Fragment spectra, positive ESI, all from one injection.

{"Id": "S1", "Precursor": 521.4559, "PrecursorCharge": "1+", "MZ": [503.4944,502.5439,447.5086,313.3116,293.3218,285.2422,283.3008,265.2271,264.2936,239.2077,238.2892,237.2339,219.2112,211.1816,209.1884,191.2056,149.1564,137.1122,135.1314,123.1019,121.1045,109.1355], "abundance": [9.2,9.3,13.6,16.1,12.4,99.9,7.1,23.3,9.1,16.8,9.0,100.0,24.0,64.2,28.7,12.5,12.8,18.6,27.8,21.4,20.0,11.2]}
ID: Tentative composition C33H61O4+. It comes off at 1604 s.

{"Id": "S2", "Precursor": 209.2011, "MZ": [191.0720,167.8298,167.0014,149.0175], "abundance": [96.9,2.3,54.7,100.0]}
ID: Ion formula C13H25N2+; adduct and structure open. This scan alone may not settle the call. Much of the strong signal is not assigned to this ion. It comes off at 1531 s.

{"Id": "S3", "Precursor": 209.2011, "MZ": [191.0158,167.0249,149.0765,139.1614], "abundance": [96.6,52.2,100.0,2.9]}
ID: Reads as siloxane background ion. This scan alone may not settle the call. It comes off at 1568 s.

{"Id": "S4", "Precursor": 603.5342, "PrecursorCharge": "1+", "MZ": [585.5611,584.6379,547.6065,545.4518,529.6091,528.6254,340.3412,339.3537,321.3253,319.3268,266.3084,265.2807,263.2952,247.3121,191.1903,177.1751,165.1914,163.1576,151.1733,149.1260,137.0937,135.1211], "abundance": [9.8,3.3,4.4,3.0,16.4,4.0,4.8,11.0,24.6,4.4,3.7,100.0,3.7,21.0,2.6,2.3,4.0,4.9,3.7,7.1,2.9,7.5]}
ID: Tentative composition C39H71O4+. It comes off at 1534 s.

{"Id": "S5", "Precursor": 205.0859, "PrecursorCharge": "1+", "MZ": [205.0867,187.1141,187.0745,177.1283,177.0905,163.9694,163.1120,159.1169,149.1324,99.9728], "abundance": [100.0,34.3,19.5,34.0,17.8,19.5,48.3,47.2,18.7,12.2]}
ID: Tentative composition C12H13O3+. This scan alone may not settle the call. It comes off at 1582 s.

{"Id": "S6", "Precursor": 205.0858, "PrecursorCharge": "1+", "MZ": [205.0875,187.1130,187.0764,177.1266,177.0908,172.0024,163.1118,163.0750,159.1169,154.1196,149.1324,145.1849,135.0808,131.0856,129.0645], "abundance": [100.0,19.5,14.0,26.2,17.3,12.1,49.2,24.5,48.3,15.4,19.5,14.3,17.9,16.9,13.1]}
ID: Tentative composition C12H13O3+. This scan alone may not settle the call. It comes off at 1552 s.

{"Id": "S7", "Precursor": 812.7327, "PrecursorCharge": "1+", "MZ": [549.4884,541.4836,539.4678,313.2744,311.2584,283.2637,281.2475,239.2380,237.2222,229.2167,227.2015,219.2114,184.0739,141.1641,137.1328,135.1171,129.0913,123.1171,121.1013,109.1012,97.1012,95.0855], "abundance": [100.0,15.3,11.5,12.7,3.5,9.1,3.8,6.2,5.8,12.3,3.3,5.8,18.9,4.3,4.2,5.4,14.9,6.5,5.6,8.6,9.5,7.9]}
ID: Tentative composition C49H98NO7+. Much of the strong signal is not assigned to this ion. It comes off at 1556 s.

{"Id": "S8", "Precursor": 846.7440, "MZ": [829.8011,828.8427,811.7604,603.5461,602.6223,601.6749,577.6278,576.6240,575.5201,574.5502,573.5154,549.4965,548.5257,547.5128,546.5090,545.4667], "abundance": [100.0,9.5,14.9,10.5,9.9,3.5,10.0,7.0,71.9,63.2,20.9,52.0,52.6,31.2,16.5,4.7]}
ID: Tentative composition C53H98NO6+. The selected precursor is its M+2 isotope peak. It comes off at 1609 s.

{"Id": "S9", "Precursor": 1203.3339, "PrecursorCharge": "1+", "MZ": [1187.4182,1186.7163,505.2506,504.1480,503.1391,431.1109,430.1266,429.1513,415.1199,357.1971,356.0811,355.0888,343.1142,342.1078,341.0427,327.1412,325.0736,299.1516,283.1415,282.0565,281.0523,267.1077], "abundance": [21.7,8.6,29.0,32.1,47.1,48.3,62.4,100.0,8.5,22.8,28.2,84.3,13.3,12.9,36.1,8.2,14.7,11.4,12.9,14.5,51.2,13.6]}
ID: Reads as siloxane background ion. This scan alone may not settle the call. It comes off at 1555 s.

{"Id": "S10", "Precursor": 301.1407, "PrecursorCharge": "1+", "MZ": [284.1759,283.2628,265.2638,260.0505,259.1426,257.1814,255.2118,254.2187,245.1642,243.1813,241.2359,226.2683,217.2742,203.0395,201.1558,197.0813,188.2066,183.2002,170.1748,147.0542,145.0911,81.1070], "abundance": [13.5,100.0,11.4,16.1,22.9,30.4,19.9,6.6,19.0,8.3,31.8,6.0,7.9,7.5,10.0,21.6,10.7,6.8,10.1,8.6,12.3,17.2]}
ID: Tentative composition C16H22NaO4+. This scan alone may not settle the call. It comes off at 1540 s.

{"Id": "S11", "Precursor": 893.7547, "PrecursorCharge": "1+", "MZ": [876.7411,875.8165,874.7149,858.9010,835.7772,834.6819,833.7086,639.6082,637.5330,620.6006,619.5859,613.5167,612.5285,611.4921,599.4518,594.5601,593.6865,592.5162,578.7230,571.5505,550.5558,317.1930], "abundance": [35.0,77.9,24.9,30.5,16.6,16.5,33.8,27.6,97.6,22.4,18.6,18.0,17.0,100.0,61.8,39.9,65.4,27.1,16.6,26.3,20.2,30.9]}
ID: Ion formula C53H101N2O8+; adduct and structure open. Another ion of the same compound would help confirm this. It comes off at 1552 s.

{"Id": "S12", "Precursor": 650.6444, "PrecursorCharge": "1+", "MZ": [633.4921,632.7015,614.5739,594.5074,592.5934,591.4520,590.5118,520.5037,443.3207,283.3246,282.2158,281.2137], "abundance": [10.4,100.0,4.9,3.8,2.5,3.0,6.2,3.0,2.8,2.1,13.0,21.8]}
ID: Tentative composition C42H84NO3+. This scan alone may not settle the call. It comes off at 1531 s.

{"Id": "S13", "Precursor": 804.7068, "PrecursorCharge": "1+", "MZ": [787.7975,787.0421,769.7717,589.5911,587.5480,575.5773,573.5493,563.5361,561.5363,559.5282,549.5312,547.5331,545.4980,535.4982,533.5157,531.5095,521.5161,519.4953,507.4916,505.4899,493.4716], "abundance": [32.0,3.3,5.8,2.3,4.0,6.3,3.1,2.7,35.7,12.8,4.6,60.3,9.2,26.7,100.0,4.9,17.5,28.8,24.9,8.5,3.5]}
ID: Tentative composition C50H94NO6+. It comes off at 1597 s.
Peaks:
  559.5282 C34H71O5+
  575.5773 C39H75O2+

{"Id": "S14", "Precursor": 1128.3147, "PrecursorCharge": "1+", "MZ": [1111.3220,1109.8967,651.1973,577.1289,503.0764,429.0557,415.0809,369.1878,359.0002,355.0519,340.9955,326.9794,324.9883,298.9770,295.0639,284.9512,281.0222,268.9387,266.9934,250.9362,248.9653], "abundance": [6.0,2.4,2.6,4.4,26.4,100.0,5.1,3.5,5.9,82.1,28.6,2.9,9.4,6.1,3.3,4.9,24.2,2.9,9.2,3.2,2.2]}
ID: Reads as siloxane background ion. This scan alone may not settle the call. It comes off at 1537 s.

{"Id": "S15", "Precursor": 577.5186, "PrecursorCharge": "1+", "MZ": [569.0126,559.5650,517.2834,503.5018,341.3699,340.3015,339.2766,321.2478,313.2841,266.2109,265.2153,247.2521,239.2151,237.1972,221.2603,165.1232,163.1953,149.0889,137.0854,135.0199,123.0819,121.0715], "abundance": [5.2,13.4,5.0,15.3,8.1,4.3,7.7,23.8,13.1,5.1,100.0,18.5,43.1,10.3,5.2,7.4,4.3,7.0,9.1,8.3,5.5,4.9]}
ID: Tentative composition C37H69O4+. It comes off at 1553 s.

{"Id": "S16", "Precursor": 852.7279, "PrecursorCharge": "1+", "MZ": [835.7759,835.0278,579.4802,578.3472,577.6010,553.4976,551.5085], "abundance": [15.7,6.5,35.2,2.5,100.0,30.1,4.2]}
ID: Ion formula C51H98NO8+; adduct and structure open. This scan alone may not settle the call. It comes off at 1549 s.

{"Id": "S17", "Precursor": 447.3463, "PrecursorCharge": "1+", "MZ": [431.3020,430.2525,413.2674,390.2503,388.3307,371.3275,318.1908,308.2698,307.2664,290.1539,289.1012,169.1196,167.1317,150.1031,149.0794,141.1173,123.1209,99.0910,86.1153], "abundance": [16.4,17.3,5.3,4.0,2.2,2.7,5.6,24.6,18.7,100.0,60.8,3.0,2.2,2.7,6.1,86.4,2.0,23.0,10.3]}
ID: Tentative composition C28H47O4+. This scan alone may not settle the call. Much of the strong signal is not assigned to this ion. It comes off at 1546 s.

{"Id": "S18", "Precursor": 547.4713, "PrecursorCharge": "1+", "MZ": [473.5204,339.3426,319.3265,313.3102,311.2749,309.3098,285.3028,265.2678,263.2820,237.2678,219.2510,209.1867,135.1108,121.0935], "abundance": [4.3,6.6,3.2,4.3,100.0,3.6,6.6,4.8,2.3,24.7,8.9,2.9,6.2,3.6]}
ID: Tentative composition C35H63O4+. This scan alone may not settle the call. Much of the strong signal is not assigned to this ion. It comes off at 1613 s.

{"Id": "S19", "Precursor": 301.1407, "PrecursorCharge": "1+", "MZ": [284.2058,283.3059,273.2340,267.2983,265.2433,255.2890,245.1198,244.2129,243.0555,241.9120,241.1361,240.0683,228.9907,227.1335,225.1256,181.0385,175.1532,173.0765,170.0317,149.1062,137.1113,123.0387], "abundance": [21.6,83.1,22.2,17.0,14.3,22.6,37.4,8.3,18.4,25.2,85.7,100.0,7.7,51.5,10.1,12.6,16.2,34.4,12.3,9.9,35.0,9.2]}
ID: Ion formula C16H22NaO4+; adduct and structure open. Another ion of the same compound would help confirm this. Much of the strong signal is not assigned to this ion. It comes off at 1596 s.

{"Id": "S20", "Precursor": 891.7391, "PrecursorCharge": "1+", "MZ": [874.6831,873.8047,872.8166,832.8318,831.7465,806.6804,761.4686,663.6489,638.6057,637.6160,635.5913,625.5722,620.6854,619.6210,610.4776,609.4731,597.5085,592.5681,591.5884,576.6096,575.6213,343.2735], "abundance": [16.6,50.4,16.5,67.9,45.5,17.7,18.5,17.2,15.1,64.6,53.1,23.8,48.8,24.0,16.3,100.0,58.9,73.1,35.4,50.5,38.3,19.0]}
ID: Tentative composition C53H99N2O8+. Another ion of the same compound would help confirm this. It comes off at 1518 s.

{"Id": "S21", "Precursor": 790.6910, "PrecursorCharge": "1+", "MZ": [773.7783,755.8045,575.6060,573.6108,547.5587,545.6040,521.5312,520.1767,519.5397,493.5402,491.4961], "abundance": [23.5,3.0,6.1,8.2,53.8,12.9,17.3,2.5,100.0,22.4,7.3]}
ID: Ion formula C49H92NO6+; adduct and structure open. This scan alone may not settle the call. It comes off at 1576 s.
Peaks:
  521.5312 C35H69O2+
  545.6040 C39H77+

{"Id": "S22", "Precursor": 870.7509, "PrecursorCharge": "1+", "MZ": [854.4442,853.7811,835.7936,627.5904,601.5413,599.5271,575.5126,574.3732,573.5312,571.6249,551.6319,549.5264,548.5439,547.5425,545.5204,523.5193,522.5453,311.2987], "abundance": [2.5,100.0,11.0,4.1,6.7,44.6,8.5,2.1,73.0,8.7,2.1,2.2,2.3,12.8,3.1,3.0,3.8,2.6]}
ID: Ion formula C55H100NO6+; adduct and structure open. This scan alone may not settle the call. It comes off at 1613 s.

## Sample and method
Sample origin: Homo sapiens
Mass spectrometer: LTQ Orbitrap Velos
Preparation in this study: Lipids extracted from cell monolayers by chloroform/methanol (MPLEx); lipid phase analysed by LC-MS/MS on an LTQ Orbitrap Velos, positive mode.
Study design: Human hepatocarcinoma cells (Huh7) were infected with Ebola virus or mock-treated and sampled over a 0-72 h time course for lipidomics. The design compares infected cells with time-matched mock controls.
Treatment: mock infection (no virus)
Time: 24 h
Extract: chloroform/methanol lipid phase (MPLEx)
Method: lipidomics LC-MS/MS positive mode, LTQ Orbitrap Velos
Material: hepatocarcinoma cell line cells
Dataset: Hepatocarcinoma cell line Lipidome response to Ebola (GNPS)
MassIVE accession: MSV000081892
